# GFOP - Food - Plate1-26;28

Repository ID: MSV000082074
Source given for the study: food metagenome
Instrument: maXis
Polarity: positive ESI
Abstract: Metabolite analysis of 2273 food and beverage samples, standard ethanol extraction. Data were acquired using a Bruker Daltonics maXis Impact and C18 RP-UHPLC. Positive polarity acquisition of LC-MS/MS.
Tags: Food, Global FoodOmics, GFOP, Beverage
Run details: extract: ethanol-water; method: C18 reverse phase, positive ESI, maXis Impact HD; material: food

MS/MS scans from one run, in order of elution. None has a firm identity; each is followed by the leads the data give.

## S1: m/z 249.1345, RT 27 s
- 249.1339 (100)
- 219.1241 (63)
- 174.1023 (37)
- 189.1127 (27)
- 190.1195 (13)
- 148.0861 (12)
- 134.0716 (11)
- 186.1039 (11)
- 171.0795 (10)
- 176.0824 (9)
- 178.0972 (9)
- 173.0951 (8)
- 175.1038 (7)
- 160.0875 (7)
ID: Losses from the precursor: CH2O to 219.1241, C2H4O2 to 189.1127, C2H5NO2 to 174.1023. Formula candidates: C12H17N4O2+ 0.56. If right, neutral C12H16N4O2, [M+H]+. Assuming C12H17N4O2+: peaks explained: 219.1241 C11H15N4O+, 189.1127 C10H13N4+, 186.1039 C11H12N3+, 178.0972 C9H12N3O+, 176.0824 C9H10N3O+, 174.1023 C10H12N3+, 160.0875 C9H10N3+, 148.0861 C8H10N3+, 134.0716 C7H8N3+. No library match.

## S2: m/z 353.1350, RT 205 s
- 175.0873 (100) (C10H11N2O+)
- 159.0917 (26) (C10H11N2+)
- 309.1428 (25) (C15H21N2O5+)
- 147.0917 (24) (C9H11N2+)
- 189.1019 (18) (C11H13N2O+)
- 291.1331 (18) (C15H19N2O4+)
- 173.1075 (15) (C11H13N2+)
- 225.0986 (11) (C8H17O7+)
- 176.0916 (10)
- 166.0965 (8)
- 197.1057 (8)
- 226.1070 (6) (C11H16NO4+)
- 173.0749 (5)
- 167.0986 (5)
ID: Likely formula C16H20N2O7 ([M+H]+, ion C16H21N2O7+). (p = 0.89).
Chance of each structure for C16H20N2O7 [M+H]+: Cc1cc2nc(C(=O)O)c(=O)n(CC(O)C(O)C(O)CO)c2cc1C, p=0.46 | none of these, p=0.54

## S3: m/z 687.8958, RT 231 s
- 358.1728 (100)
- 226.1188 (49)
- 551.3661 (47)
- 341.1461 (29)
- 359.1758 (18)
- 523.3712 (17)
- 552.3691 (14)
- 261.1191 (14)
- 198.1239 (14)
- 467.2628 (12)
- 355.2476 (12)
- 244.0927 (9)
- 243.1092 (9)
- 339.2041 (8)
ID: Formula: undetermined. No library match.

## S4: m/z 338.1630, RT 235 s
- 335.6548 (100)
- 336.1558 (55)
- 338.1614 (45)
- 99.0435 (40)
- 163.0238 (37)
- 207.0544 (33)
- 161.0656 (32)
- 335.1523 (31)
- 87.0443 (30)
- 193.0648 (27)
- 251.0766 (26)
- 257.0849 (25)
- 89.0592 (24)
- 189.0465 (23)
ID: Small ions: 89.0592 C4H9O2+, 87.0443 C4H7O2+. Possible markers: 89.0592 (polyethylene glycol unit). Formula: undetermined. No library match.

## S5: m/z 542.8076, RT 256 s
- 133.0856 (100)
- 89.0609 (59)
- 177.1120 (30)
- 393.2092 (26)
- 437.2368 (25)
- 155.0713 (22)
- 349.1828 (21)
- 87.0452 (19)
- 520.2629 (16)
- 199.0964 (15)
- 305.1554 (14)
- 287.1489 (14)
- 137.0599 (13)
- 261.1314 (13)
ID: Small ions: 89.0609 C4H9O2+, 87.0452 C4H7O2+. Possible markers: 89.0609 (polyethylene glycol unit). Formula: undetermined. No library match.

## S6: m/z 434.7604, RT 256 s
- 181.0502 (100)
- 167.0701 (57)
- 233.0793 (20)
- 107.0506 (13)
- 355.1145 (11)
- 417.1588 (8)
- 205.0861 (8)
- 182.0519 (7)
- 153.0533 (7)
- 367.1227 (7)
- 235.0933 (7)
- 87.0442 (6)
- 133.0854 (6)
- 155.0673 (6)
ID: Small ions: 107.0506 C7H7O+, 87.0442 C4H7O2+. Formula: undetermined. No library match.

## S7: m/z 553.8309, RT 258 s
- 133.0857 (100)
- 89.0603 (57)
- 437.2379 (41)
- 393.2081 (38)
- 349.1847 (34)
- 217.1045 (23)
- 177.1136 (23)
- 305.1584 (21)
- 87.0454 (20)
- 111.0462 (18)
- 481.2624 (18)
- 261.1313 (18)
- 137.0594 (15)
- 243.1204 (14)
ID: Small ions: 89.0603 C4H9O2+, 87.0454 C4H7O2+. Possible markers: 89.0603 (polyethylene glycol unit). Formula: undetermined. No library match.

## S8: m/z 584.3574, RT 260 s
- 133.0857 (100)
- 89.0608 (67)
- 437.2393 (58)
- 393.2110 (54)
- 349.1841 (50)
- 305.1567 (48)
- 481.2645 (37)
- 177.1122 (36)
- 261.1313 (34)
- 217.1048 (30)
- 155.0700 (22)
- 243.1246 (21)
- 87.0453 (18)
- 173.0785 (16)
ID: Small ions: 89.0608 C4H9O2+, 87.0453 C4H7O2+. Possible markers: 89.0608 (polyethylene glycol unit). Formula: undetermined. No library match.

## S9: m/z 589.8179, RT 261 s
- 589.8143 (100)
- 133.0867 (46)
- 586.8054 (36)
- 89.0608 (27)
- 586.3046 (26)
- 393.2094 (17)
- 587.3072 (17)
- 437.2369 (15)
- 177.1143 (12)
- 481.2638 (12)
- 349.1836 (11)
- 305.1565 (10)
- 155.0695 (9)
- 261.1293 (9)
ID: Small ions: 89.0608 C4H9O2+. Possible markers: 89.0608 (polyethylene glycol unit). Formula: undetermined. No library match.

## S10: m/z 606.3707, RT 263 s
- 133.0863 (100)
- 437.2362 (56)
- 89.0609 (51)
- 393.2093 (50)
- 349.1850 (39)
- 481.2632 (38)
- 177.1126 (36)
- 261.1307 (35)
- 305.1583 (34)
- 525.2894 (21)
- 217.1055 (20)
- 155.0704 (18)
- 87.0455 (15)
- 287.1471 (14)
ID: Small ions: 89.0609 C4H9O2+, 87.0455 C4H7O2+. Possible markers: 89.0609 (polyethylene glycol unit). Formula: undetermined. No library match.

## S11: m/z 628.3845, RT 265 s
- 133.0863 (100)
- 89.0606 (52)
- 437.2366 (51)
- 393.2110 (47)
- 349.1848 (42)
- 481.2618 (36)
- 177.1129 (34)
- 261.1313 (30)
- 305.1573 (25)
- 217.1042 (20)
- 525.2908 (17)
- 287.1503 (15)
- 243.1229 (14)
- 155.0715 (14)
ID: Small ions: 89.0606 C4H9O2+. Possible markers: 89.0606 (polyethylene glycol unit). Formula: undetermined. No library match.

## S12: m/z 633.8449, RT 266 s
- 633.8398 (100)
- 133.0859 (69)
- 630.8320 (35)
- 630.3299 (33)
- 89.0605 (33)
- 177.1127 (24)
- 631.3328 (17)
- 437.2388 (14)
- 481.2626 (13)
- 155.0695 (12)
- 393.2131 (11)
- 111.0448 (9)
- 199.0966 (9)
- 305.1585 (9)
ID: Small ions: 89.0605 C4H9O2+. Possible markers: 89.0605 (polyethylene glycol unit). Formula: undetermined. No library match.

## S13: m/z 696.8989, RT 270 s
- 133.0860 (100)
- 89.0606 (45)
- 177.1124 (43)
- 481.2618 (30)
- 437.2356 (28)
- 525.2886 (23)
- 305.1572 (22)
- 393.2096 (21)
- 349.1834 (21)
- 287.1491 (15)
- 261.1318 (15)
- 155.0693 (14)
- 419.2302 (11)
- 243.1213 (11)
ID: Small ions: 89.0606 C4H9O2+. Possible markers: 89.0606 (polyethylene glycol unit). Formula: undetermined. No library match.

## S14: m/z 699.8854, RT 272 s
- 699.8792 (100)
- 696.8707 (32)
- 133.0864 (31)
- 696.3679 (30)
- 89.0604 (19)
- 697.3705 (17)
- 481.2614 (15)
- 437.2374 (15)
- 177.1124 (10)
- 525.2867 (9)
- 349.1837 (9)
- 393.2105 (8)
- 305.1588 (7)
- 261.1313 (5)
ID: Small ions: 89.0604 C4H9O2+. Possible markers: 89.0604 (polyethylene glycol unit). Formula: undetermined. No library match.

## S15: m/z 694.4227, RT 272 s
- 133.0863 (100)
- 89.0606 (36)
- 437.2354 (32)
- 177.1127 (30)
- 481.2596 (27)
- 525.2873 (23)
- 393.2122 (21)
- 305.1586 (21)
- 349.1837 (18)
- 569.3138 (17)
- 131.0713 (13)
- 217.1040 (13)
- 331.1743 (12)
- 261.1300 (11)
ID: Small ions: 89.0606 C4H9O2+. Possible markers: 89.0606 (polyethylene glycol unit). Formula: undetermined. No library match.

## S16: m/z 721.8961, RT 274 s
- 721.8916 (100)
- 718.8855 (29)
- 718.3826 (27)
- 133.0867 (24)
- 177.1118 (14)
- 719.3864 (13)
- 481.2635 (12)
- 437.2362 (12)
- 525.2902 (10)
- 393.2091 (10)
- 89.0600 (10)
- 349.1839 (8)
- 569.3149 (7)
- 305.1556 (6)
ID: Small ions: 89.0600 C4H9O2+. Possible markers: 89.0600 (polyethylene glycol unit). Formula: undetermined. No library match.

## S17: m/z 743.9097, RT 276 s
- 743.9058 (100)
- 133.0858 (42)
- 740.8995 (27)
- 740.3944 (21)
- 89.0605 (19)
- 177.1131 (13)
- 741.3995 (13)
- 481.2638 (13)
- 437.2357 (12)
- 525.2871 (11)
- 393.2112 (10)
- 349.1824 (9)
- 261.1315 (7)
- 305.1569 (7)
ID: Small ions: 89.0605 C4H9O2+. Possible markers: 89.0605 (polyethylene glycol unit). Formula: undetermined. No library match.

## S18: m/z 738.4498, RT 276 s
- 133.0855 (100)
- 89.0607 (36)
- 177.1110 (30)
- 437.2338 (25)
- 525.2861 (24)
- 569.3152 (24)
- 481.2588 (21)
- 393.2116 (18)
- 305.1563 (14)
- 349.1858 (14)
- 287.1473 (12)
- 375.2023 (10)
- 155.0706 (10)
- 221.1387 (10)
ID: Small ions: 89.0607 C4H9O2+. Possible markers: 89.0607 (polyethylene glycol unit). Formula: undetermined. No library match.

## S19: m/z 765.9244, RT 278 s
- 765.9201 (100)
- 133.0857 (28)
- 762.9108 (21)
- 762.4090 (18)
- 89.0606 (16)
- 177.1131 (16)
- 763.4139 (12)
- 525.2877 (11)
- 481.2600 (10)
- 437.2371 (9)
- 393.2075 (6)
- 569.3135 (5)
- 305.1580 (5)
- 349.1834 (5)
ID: Small ions: 89.0606 C4H9O2+. Possible markers: 89.0606 (polyethylene glycol unit). Formula: undetermined. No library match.

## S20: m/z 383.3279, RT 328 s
- 348.2910 (100) (C22H38NO2+)
- 365.3165 (37) (C22H41N2O2+)
- 349.2926 (22)
- 366.3141 (8)
- 72.0826 (6)
- 95.0874 (5)
- 330.2763 (5)
- 135.1193 (5)
- 133.1028 (5)
- 109.1007 (4) (C8H13+)
ID: Likely formula C22H42N2O3 ([M+H]+, ion C22H43N2O3+). (p = 0.85)

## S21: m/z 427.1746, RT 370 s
- 216.0772 (100)
- 427.1774 (26) (precursor)
- 217.0803 (18)
- 201.0517 (9) (C10H10NaO3+)
- 225.1471 (7)
- 176.0487 (4)
ID: Likely formula C22H28O7 ([M+Na]+, ion C22H28NaO7+). (p = 0.85).
Chance of each structure for C22H28O7 [M+Na]+: C=CCc1cc(OC)c(OC(C)C(O)c2cc(OC)c(O)c(OC)c2)c(OC)c1, p=0.17 | C=CCc1cc(OC)c(OC(C)C(O)c2cc(O)c(OC)c(OC)c2)c(OC)c1, p=0.12 | none of these, p=0.71

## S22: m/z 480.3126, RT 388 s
- 184.0743 (100)
- 104.1088 (20)
- 480.3109 (14) (precursor)
- 125.0015 (8)
- 185.0755 (5)
- 86.0976 (5) (C5H12N+)
- 462.3035 (5)
ID: A weak lead: LPC 15:1, C23H46NO7P, [M+H]+. (p = 0.55)

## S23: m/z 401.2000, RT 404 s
- 193.0877 (100) (C11H13O3+)
- 165.0929 (29)
- 133.0661 (22) (C9H9O+)
- 208.1111 (20)
- 194.0905 (13)
- 150.0686 (12)
- 118.0427 (10)
- 161.0604 (8) (C10H9O2+)
- 192.0797 (6)
- 105.0710 (6) (C8H9+)
- 124.0527 (6)
- 134.0732 (5)
- 151.0750 (5) (C9H11O2+)
- 135.0806 (4) (C9H11O+)
ID: Likely C=CCc1cc(OC)c(OC(C)C(O)c2cc(OC)c(OC)c(OC)c2)c(OC)c1 (C23H30O7, [M+H-H2O]+). (p = 0.71).
Chance of each structure for C23H30O7 [M+H-H2O]+: C=CCc1cc(OC)c(OC(C)C(O)c2cc(OC)c(OC)c(OC)c2)c(OC)c1, p=0.71 | none of these, p=0.29

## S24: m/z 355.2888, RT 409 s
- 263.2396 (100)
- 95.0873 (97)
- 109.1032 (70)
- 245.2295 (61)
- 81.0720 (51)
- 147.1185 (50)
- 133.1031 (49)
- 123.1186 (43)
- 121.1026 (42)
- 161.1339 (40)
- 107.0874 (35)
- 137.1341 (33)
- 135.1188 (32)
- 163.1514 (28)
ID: Small ions: 121.1026 C9H13+. Formula: undetermined. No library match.

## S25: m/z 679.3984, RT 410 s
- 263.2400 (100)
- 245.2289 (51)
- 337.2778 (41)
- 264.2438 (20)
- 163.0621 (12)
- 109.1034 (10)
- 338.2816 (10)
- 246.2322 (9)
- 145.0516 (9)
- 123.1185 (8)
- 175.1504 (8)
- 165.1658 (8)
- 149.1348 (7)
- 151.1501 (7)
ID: Formula: undetermined. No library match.

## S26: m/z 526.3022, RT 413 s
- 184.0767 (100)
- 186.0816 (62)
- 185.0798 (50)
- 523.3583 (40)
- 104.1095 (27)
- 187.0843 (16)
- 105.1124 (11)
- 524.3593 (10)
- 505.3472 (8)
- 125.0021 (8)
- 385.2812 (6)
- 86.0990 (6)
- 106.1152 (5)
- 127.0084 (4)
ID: Tentative composition C24H47NO9P+. What was isolated is the M+2 isotope of that ion. (p = 0.67)

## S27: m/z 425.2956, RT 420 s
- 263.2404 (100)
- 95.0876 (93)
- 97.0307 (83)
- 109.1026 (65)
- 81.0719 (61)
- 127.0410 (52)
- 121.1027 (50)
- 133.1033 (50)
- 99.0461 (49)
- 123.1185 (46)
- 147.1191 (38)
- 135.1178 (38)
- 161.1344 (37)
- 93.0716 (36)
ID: Losses from the precursor: C6H10O5 to 263.2404. Small ions: 135.1178 C10H15+, 109.1026 C8H13+. Formula: undetermined. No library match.

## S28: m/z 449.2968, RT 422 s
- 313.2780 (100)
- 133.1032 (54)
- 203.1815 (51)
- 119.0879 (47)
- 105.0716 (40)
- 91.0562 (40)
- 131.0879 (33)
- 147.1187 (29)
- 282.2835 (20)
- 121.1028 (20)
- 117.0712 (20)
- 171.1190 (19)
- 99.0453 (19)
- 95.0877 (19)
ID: Small ions: 117.0712 C9H9+, 99.0453 C5H7O2+. Formula: undetermined. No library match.

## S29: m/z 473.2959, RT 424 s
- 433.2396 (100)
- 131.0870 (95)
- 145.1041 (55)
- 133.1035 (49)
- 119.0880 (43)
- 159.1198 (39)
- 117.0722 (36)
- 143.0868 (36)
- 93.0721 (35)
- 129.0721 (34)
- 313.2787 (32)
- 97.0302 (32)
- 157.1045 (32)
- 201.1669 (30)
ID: Small ions: 143.0868 C11H11+. Formula: undetermined. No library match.
